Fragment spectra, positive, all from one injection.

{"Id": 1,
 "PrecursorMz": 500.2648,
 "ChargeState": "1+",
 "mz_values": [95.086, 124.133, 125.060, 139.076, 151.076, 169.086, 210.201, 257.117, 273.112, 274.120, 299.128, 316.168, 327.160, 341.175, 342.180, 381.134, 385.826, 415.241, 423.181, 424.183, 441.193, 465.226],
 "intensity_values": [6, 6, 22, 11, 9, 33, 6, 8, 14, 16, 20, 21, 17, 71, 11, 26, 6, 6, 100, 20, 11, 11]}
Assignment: Assigned ions: 423.181 C25H27O6+, 341.175 C21H25O4+, 327.160 C20H23O4+, 299.128 C18H19O4+, 169.086 C9H13O3+, 125.060 C7H9O2+. Likely formula C28H34O7 ([M+NH4]+, ion C28H38NO7+). RT 6.1 min.

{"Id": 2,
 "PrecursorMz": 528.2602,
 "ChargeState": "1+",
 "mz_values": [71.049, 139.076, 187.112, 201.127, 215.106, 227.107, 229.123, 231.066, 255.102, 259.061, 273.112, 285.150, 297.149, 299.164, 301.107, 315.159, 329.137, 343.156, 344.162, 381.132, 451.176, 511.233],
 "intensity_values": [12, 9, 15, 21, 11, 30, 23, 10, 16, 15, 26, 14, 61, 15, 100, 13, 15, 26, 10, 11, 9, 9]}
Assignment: Tentative composition C29H38NO8+. A better scan would help confirm this. RT 6.2 min.

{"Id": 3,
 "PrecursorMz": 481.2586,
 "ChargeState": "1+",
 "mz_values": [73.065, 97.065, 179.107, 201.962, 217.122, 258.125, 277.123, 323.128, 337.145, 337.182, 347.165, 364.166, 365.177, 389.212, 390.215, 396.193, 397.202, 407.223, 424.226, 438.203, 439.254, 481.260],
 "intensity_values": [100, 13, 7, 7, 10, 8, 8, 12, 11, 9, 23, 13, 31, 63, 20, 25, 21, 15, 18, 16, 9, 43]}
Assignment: Tentative composition C29H37O6+. A better scan would help confirm this. RT 6.2 min.

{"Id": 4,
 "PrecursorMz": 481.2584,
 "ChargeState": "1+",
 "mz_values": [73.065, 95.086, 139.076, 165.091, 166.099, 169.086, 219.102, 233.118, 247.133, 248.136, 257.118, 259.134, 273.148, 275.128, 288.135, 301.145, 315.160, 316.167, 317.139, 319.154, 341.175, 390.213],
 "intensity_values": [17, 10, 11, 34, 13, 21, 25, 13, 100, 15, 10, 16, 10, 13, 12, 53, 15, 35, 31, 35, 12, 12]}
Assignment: Assigned ions: 319.154 C18H23O5+, 317.139 C18H21O5+, 301.145 C18H21O4+, 247.133 C15H19O3+, 219.102 C13H15O3+, 165.091 C10H13O2+. Tentative composition C29H37O6+. RT 6.2 min.

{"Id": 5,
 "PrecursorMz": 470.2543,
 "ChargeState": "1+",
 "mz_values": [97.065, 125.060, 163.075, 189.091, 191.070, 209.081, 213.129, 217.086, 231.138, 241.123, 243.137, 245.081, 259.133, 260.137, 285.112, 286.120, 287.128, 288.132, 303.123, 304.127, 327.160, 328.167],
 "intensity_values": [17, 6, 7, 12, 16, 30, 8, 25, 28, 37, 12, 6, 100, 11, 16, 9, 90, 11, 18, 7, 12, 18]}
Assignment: Fragment formulas: 287.128 C17H19O4+, 259.133 C16H19O3+. Likely formula C27H32O6 ([M+NH4]+, ion C27H36NO6+). RT 6.2 min.

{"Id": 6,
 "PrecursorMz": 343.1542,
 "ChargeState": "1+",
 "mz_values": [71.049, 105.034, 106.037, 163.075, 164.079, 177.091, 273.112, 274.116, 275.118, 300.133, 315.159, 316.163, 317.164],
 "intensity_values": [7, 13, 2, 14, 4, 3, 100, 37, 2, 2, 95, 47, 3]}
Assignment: Assigned ions: 315.159 C19H23O4+, 273.112 C16H17O4+, 163.075 C10H11O2+. [M+H]+ of C20H22O5; probably Di(propylene glycol) dibenzoate, CC(COCC(C)OC(=O)c1ccccc1)OC(=O)c1ccccc1 or a near isomer. RT 6.2 min.
Possible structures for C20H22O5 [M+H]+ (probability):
- 27% Di(propylene glycol) dibenzoate, CC(COCC(C)OC(=O)c1ccccc1)OC(=O)c1ccccc1
- 13% 2-(2-benzoyloxypropoxy)propyl benzoate, CC(COC(=O)c1ccccc1)OCC(C)OC(=O)c1ccccc1
- 6% 3-(3-benzoyloxypropoxy)propyl benzoate, O=C(OCCCOCCCOC(=O)c1ccccc1)c1ccccc1
- 54% something else

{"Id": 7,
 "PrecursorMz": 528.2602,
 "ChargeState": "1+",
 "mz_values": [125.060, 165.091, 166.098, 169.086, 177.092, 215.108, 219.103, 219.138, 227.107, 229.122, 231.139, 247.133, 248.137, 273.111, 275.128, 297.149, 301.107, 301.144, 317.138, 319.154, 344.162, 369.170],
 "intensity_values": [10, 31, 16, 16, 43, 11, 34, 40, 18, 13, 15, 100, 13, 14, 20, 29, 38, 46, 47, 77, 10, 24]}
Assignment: Assigned ions: 319.154 C18H23O5+, 247.133 C15H19O3+. Likely formula C29H34O8 ([M+NH4]+, ion C29H38NO8+). RT 6.2 min.

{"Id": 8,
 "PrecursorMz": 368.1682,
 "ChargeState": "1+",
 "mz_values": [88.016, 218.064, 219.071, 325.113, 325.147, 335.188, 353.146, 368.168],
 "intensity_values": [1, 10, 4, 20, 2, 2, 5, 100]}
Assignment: Likely formula C22H25NO2S ([M+H]+, ion C22H26NO2S+). RT 6.3 min.

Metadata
Species: Homo sapiens
Acquired on: Q Exactive
Treatment: peroxymonosulfate bleaching
Material: tooth crown (enamel and dentin)
Method: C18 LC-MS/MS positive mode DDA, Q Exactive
Title: phase 3 300 human teeth samples
